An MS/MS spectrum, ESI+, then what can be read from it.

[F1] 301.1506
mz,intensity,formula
301.1508,863,precursor
257.1132,521,C11H17N2O5+ (loss of CH4N2)
243.1703,999,
196.1086,256,C9H14N3O2+
194.0818,152,C10H12NO3+
158.0814,129,C7H12NO3+
144.0771,183,C5H10N3O2+
116.0708,152,C5H10NO2+
84.0809,139,C5H10N+
70.0654,209,C4H8N+
Ion C12H21N4O5+, likely [M+H]+ of C12H20N4O5; structure open. Likely class: Carboxylic acids and derivatives. A better scan would help confirm this. (p = 0.81). tR 0.3 min.
Candidates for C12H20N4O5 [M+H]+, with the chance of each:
- CC(=O)NC(CCCN=C1NC(=O)C(C)(CO)N1)C(=O)O (in silico) 0.12
- none of these 0.88

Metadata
Species: Mus musculus
Acquired on: Q Exactive
Study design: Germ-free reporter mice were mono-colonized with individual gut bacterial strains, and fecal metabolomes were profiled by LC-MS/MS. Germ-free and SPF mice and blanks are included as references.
Material: feces
Treatment: mono-colonized with Acinetobacter lwoffii
Dataset: Mono-Colonized GF Reporter Mice
Tags: Germ-free, Mouse
Accession: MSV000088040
